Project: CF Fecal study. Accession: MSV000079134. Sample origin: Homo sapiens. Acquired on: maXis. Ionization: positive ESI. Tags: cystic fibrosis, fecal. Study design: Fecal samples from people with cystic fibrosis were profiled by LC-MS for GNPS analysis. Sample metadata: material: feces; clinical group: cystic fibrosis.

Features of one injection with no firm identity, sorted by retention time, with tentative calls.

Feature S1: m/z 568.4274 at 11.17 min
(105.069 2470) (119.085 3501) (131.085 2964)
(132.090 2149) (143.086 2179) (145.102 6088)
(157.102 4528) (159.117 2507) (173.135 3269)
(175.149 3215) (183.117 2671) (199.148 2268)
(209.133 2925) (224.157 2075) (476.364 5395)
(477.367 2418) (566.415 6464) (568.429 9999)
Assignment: Small ions: 159.117 C12H15+, 157.102 C12H13+, 145.102 C11H13+, 119.085 C9H11+, 105.069 C8H9+.

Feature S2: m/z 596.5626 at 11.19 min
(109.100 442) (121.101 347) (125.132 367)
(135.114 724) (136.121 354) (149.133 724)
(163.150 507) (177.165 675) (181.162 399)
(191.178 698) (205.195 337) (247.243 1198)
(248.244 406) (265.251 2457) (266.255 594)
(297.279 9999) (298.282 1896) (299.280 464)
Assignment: Small ions: 149.133 C11H17+. Ranked ion formulas (unconfirmed): C37H74NO4+ (score 0.31, explains 41%).

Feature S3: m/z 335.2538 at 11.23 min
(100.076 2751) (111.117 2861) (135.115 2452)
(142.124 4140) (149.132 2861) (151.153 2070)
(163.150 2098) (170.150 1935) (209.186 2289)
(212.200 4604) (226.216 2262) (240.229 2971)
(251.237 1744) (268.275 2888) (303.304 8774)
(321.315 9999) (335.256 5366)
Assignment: Small ions: 111.117 C8H15+, 100.076 C5H10NO+.

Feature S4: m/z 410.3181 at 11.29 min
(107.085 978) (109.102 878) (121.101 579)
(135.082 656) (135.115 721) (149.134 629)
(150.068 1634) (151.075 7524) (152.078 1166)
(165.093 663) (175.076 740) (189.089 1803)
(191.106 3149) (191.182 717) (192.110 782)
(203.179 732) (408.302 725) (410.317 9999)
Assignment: Small ions: 121.101 C9H13+, 109.102 C8H13+, 107.085 C8H11+. Ranked ion formulas (unconfirmed): C24H45NO2P+ (score 0.12, explains 54%).

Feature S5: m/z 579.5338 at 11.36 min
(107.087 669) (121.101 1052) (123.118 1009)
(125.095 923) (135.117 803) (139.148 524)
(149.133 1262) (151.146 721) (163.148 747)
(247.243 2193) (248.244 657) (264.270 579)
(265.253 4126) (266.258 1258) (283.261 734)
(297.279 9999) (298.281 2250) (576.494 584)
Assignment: Tentative composition C37H71O4+. Estimated probability 0.61.

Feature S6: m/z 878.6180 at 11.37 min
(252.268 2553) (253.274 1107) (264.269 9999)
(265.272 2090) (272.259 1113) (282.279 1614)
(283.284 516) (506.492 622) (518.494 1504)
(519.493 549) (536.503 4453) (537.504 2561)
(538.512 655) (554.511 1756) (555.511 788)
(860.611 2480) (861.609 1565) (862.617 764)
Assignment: Mass differences fit C12H20O10 to 554.511. A weak lead: Hex2Cer 34:1;O3, C46H87NO14, [M+H]+. Estimated probability 0.88.

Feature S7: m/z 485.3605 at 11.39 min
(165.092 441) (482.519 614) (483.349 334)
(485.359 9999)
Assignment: Tentative composition C29H50NaO4+. Another ion of the same compound would help confirm this.

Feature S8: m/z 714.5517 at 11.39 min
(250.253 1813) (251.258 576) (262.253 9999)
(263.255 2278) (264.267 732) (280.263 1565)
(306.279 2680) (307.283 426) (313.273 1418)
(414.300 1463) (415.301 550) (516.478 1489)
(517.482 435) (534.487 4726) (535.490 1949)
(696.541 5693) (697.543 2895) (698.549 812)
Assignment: Mass differences fit H2O to 696.541, C6H12O6 to 534.487. A weak lead: HexCer 34:2;O3, C40H75NO9, [M+H]+. Estimated probability 0.59.

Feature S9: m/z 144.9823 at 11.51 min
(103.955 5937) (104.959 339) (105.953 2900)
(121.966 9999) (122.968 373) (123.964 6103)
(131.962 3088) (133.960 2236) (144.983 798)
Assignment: Likely inorganic or metal-containing ion. Estimated probability 0.80.

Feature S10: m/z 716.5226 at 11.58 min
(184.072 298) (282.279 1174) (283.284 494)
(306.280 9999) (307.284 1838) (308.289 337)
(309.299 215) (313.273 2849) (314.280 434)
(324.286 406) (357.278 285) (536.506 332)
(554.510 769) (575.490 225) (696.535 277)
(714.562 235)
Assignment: Tentatively LNAPE 16:0/N-18:2, CCCCCC=CCC=CCCCCCCCC(=O)NCCOP(=O)(O)OCC(O)COC(=O)CCCCCCCCCCCCCCC or a related isomer (C39H74NO8P, [M+H]+). Class: Glycerophospholipids. Estimated probability 0.67.
Structure candidates for C39H74NO8P [M+H]+, most likely first: LNAPE 16:0/N-18:2, CCCCCC=CCC=CCCCCCCCC(=O)NCCOP(=O)(O)OCC(O)COC(=O)CCCCCCCCCCCCCCC, p=67% | CCCCCC=CCC=CCCCCCCCC(=O)NCCOP(=O)(O)OCC(COCCCCCCCCCCCCCC)OC(C)=O, p=8% | CCCCCC=CCC=CCCCCCCCC(=O)NCCOP(=O)(O)OCC(COCCCCCCCCCCC(C)C)OC(=O)CC, p=4% | none of these, p=21%

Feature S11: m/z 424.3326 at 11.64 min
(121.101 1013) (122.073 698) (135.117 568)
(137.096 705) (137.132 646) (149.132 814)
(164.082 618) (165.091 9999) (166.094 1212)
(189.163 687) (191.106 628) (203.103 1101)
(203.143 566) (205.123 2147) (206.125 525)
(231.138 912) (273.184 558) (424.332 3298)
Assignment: Small ions: 149.132 C11H17+, 137.132 C10H17+, 137.096 C9H13O+, 135.117 C10H15+, 121.101 C9H13+.

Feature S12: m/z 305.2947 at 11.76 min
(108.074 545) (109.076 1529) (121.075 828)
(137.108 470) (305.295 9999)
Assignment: Tentative composition C20H37N2+. This scan alone may not settle the call. Estimated probability 0.86.
Structure candidates for C20H36N2 [M+H]+, most likely first: 4-N-tetradecylbenzene-1,4-diamine, CCCCCCCCCCCCCCNc1ccc(N)cc1, p=34% | none of these, p=66%

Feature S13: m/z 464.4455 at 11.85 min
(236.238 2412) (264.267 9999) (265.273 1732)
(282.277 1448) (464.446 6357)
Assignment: Tentative composition C30H58NO2+. This scan alone may not settle the call.

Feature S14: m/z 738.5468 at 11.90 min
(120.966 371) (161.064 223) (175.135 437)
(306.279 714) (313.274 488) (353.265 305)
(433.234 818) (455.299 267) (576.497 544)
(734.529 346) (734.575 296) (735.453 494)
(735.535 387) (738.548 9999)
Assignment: Tentative composition C40H77NNaO9+. This scan alone may not settle the call.

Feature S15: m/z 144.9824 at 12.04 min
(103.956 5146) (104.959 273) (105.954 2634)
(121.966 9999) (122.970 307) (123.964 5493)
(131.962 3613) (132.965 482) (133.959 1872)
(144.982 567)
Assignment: Likely inorganic or metal-containing ion. Estimated probability 0.80.

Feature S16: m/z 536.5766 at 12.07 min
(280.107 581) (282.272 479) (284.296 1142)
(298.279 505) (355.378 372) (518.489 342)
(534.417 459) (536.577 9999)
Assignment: Tentative composition C36H74NO+.

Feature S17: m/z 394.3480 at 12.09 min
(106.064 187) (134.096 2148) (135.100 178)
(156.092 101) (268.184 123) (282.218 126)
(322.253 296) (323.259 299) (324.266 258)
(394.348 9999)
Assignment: [M+H]+ of C28H43N, probably DODPA, CC(C)(C)CC(C)(C)c1ccc(Nc2ccc(C(C)(C)CC(C)(C)C)cc2)cc1. Class: Benzene and substituted derivatives. This scan alone may not settle the call. Estimated probability 0.72.
Structure candidates for C28H43N [M+H]+, most likely first: DODPA, CC(C)(C)CC(C)(C)c1ccc(Nc2ccc(C(C)(C)CC(C)(C)C)cc2)cc1, p=72% | CCC(C)CC(C)(C)c1ccc(Nc2ccc(C(C)(C)CC(C)(C)C)cc2)cc1, p=7% | none of these, p=21%

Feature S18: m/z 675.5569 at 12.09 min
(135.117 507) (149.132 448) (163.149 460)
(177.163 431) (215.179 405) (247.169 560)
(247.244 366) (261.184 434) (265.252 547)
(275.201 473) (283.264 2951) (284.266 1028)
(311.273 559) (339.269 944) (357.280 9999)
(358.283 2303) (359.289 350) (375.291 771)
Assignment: Ion C42H75O6+, likely [M+H]+ of C42H74O6; structure open. Class: Steroids and steroid derivatives. Estimated probability 0.88.
Structure candidates for C42H74O6 [M+H]+, most likely first: CCCCCCC(O)CCCCCCCCCCC(=O)OC1CCC2(C)C(CCC3C2CC(O)C2(C)C(C(C)CCC(=O)O)CCC32)C1 (in silico), p=8% | CCCCCCC(O)CCCCCCCCCCC(=O)OC1CCC2(C)C(C1)CC(O)C1C2CCC2(C)C(C(C)CCC(=O)O)CCC12 (in silico), p=6% | none of these, p=86%

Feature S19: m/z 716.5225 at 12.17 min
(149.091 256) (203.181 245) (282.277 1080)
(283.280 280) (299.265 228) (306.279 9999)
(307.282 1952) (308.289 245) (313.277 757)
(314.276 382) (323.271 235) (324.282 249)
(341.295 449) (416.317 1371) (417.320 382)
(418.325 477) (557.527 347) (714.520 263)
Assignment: Tentative composition C44H71NNaO5+. Another ion of the same compound would help confirm this. Estimated probability 0.61.

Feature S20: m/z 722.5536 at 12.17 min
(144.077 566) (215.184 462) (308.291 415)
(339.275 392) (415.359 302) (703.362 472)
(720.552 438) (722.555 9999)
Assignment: Tentative composition C40H77NNaO8+. This scan alone may not settle the call.

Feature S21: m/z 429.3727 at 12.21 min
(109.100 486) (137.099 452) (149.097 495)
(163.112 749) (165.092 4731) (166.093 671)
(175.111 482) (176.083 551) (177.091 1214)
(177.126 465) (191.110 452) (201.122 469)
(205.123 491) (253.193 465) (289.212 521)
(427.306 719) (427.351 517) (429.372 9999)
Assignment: The ion is C29H49O2+. Class: Prenol lipids. This scan alone may not settle the call. Estimated probability 0.94.
Structure candidates for C29H48O2 [M+H]+, most likely first: C=C(C)CCCC(C)CCCC(C)CCCC1(C)CCc2c(C)c(O)c(C)c(C)c2O1, p=30% | C=C(C)C(CCC(C)CCCC(C)C)CCC1(C)CCc2c(C)c(O)c(C)c(C)c2O1, p=3% | none of these, p=67%

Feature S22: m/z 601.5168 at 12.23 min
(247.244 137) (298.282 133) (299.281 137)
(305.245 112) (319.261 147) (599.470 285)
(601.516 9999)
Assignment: Tentative composition C37H70NaO4+. Another ion of the same compound would help confirm this.

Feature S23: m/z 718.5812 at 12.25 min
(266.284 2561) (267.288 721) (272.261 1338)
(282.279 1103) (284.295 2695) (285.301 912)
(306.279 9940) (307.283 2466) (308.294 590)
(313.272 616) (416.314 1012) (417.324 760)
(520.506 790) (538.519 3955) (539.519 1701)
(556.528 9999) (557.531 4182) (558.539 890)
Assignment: Mass differences fit C6H10O5 to 556.528, C6H12O6 to 538.519. A weak lead: HexCer 34:0;O3, C40H79NO9, [M+H]+. Estimated probability 0.62.

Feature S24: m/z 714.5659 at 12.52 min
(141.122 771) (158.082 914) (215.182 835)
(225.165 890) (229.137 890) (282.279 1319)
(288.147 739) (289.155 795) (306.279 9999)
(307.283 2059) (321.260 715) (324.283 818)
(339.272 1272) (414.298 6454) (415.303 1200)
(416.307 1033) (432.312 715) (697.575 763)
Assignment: Tentative composition C44H76NO6+. Class: Steroids and steroid derivatives. Estimated probability 0.80.

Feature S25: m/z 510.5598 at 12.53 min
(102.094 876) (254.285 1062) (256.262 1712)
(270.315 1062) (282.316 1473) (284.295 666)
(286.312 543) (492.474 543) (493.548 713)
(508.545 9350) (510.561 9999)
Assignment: The ion is C34H72NO+.
